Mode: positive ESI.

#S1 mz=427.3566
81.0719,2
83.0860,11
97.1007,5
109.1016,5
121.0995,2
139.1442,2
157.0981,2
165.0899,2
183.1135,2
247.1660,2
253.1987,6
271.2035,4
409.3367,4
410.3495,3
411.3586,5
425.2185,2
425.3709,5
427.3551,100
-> Tentative composition C29H47O2+. tR 11.3 min.

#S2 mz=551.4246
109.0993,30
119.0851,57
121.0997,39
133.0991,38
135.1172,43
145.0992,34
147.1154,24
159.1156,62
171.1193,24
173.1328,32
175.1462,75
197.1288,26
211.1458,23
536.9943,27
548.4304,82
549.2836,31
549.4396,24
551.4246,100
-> Tentative composition C40H55O+. Some main peaks are unassigned, so the spectrum may be mixed. tR 11.3 min.

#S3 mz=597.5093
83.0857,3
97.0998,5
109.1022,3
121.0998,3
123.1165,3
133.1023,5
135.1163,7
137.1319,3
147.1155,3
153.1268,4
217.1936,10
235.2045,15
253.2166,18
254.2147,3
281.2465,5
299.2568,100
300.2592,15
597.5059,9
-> Tentative composition C36H69O6+. tR 11.4 min.
Assigned peaks: 597.5059 = precursor | 299.2568 = C18H35O3+ | 281.2465 = C18H33O2+ | 235.2045 = C16H27O+ | 217.1936 = C16H25+ | 135.1163 = C10H15+ | 97.0998 = C7H13+

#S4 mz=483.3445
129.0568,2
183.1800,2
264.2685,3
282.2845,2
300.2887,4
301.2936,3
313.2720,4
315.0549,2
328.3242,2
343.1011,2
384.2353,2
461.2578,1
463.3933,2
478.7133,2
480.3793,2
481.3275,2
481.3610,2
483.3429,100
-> Tentative composition C31H47O4+. tR 11.4 min.

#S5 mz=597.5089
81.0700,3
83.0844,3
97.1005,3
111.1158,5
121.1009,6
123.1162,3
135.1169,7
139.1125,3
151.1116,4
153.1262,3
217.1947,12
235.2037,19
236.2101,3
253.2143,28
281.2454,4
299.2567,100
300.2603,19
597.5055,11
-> Tentative composition C36H69O6+. tR 11.4 min.
Assigned peaks: 597.5055 = precursor | 299.2567 = C18H35O3+ | 281.2454 = C18H33O2+ | 253.2143 = C16H29O2+ | 235.2037 = C16H27O+ | 217.1947 = C16H25+ | 135.1169 = C10H15+ | 121.1009 = C9H13+ | 111.1158 = C8H15+

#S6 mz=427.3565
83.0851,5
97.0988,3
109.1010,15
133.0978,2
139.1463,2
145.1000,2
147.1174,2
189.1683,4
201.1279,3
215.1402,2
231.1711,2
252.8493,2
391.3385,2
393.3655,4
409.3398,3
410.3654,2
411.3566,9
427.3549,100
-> Ion formula C29H47O2+; adduct and structure open. tR 11.4 min.

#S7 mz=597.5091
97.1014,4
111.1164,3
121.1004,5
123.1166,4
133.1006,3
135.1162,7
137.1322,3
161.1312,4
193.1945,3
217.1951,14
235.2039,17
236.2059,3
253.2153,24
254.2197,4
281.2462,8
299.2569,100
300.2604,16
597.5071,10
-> Tentative composition C36H69O6+. tR 11.4 min.
Assigned peaks: 597.5071 = precursor | 299.2569 = C18H35O3+ | 281.2462 = C18H33O2+ | 253.2153 = C16H29O2+ | 235.2039 = C16H27O+ | 135.1162 = C10H15+ | 123.1166 = C9H15+ | 121.1004 = C9H13+

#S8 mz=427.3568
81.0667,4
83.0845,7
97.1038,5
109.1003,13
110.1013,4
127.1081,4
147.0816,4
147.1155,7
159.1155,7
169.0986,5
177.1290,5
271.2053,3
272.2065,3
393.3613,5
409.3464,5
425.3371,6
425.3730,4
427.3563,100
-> Tentative composition C29H47O2+. tR 11.4 min.

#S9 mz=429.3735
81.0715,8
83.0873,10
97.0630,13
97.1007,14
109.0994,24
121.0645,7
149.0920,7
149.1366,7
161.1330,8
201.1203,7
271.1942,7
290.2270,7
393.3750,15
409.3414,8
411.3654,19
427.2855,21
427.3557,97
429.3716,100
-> Tentative composition C29H49O2+. A better scan would help confirm this. tR 11.4 min.

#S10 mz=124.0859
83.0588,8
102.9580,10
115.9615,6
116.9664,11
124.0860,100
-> Tentative composition C6H10N3+. A better scan would help confirm this. tR 11.4 min.

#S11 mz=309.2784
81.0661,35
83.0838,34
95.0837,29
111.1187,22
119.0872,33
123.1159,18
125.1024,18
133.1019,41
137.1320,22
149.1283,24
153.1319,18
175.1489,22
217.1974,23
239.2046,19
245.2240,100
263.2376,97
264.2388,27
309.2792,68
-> By mass alone: 137.1320 C10H17+, 123.1159 C9H15+. No confident formula. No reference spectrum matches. tR 11.4 min.

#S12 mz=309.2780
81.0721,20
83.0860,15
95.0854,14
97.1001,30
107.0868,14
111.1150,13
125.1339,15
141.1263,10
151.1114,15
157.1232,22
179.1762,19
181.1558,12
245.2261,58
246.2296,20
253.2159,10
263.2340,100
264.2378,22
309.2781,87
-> Ion formula C20H37O2+; adduct and structure open. A better scan would help confirm this. tR 11.5 min.

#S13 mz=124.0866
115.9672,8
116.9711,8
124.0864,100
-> Tentative composition C6H10N3+. A better scan would help confirm this. tR 11.5 min.

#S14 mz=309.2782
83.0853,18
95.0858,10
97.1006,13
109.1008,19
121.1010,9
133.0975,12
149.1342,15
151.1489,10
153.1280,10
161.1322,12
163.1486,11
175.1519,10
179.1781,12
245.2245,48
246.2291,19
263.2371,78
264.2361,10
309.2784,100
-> Ion formula C20H37O2+; adduct and structure open. A better scan would help confirm this. tR 11.5 min.

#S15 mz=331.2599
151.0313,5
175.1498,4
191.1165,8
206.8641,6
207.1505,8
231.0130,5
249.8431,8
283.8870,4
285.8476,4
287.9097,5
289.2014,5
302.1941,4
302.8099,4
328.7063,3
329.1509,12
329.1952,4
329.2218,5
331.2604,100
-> Ion formula C20H36NaO2+; adduct and structure open. Another ion of the same compound would help confirm this. tR 11.5 min.

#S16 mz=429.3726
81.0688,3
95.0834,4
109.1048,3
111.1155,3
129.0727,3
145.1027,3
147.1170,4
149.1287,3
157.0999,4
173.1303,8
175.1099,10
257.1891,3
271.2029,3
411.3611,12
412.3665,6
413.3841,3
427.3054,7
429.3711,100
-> Tentative composition C29H49O2+. tR 11.5 min.

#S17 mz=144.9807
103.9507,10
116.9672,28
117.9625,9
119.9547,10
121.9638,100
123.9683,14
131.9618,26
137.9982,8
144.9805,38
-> Likely inorganic or metal-containing ion. tR 11.5 min.

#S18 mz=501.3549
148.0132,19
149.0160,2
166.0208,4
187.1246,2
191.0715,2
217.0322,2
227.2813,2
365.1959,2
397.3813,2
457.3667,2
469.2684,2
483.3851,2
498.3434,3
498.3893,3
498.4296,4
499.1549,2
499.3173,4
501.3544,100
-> Tentative composition C29H50NaO5+. Another ion of the same compound would help confirm this. tR 11.6 min.

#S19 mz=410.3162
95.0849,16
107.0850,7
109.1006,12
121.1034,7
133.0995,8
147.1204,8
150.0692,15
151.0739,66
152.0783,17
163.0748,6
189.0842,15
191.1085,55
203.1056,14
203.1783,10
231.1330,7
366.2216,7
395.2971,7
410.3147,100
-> By mass alone: 109.1006 C8H13+, 107.0850 C8H11+, 95.0849 C7H11+. No confident formula. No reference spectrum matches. tR 11.6 min.

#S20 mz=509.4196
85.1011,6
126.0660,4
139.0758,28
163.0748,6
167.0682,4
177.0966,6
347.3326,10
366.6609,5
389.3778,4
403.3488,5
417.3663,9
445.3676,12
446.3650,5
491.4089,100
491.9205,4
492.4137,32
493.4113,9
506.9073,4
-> Tentative composition C31H57O5+. tR 11.6 min.
Assigned peaks: 491.4089 = C31H55O4+ (loss of H2O) | 445.3676 = C29H49O3+ (loss of C2H8O2) | 163.0748 = C10H11O2+ | 85.1011 = C6H13+

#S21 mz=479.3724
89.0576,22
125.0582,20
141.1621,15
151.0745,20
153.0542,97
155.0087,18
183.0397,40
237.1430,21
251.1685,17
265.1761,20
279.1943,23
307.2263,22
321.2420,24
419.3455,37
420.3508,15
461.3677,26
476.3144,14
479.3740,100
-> By mass alone: 153.0542 C8H9O3+. No confident formula. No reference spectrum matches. tR 11.6 min.

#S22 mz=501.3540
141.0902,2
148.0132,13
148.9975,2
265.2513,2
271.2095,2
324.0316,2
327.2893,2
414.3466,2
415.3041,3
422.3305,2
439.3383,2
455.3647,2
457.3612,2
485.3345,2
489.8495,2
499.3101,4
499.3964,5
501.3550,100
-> Tentative composition C29H50NaO5+. Another ion of the same compound would help confirm this. tR 11.6 min.

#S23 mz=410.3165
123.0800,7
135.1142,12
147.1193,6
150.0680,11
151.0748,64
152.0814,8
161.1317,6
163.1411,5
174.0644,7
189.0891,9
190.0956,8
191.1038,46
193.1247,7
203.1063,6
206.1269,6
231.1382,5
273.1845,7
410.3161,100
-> By mass alone: 161.1317 C12H17+, 123.0800 C8H11O+. No confident formula. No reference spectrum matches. tR 11.6 min.

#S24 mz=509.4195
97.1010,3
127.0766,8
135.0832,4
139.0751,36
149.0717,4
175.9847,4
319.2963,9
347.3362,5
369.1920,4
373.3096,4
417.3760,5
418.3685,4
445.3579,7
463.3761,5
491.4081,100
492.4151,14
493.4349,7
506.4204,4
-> Tentative composition C31H57O5+. tR 11.6 min.
Assigned peaks: 492.4151 = C31H56O4+• | 491.4081 = C31H55O4+ (loss of H2O) | 463.3761 = C29H51O4+ (loss of C2H6O) | 139.0751 = C8H11O2+

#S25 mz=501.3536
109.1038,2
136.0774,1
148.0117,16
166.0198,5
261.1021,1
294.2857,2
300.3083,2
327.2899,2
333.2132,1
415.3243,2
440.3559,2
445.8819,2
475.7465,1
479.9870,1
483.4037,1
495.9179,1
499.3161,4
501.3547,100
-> Tentative composition C29H50NaO5+. Another ion of the same compound would help confirm this. tR 11.6 min.

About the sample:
Sample origin: Mus musculus
Instrument: maXis
Preparation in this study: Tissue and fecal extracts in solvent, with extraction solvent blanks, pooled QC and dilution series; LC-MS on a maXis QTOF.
Sample metadata: treatment: control with PIC; material: feces
Project: CalTech murine model autism study
